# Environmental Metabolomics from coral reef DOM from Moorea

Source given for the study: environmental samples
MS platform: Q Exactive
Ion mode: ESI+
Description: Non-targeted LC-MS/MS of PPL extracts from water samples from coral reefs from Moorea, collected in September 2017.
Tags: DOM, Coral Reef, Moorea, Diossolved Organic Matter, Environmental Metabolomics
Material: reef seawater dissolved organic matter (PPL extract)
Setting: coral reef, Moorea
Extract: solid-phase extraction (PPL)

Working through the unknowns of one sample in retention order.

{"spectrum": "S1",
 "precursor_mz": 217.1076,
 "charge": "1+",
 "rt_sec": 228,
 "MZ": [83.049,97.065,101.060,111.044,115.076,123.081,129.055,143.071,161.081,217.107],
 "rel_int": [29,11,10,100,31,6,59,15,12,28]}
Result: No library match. No formula scored well. Fragments with one fitting formula: 161.081 C7H13O4+, 143.071 C7H11O3+, 129.055 C6H9O3+, 123.081 C8H11O+, 115.076 C6H11O2+, 111.044 C6H7O2+, 101.060 C5H9O2+, 97.065 C6H9O+, 83.049 C5H7O+.

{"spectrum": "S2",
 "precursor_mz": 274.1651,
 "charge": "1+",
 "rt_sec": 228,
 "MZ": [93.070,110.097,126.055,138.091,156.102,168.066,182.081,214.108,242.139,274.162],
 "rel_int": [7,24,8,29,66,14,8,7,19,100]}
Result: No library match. No formula scored well. Fragments with one fitting formula: 156.102 C8H14NO2+, 138.091 C8H12NO+, 126.055 C6H8NO2+, 110.097 C7H12N+, 93.070 C7H9+.

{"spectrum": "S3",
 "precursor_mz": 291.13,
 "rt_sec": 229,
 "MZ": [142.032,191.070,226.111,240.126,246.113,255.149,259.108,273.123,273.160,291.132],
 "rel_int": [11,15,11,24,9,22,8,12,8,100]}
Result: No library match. No formula scored well.

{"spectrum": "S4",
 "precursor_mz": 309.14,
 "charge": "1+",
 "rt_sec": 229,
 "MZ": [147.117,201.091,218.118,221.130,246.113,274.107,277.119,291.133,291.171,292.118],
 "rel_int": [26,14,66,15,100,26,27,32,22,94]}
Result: Probably not a sample metabolite as such: calcium adduct ion, CaC10H27N3O3S+. (p = 0.59)

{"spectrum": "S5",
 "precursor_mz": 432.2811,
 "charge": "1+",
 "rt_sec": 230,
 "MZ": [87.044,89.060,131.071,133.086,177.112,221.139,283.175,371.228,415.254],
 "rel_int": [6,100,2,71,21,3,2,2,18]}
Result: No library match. No formula scored well. Fragments with one fitting formula: 133.086 C6H13O3+, 89.060 C4H9O2+, 87.044 C4H7O2+.

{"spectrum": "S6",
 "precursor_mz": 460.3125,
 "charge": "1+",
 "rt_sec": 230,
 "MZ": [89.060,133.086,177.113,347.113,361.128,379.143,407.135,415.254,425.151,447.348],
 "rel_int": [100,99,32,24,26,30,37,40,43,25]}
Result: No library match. No formula scored well. Fragments with one fitting formula: 133.086 C6H13O3+, 89.060 C4H9O2+.

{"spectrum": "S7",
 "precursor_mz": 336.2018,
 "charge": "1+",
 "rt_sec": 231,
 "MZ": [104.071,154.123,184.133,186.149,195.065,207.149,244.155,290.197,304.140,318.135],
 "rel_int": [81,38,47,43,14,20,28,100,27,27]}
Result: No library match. No formula scored well. Fragments with one fitting formula: 154.123 C9H16NO+, 104.071 C4H10NO2+.

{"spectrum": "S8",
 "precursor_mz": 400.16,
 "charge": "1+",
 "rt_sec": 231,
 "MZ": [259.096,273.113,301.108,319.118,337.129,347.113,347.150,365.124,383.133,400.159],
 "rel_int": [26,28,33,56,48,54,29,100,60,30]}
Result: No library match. No formula scored well.
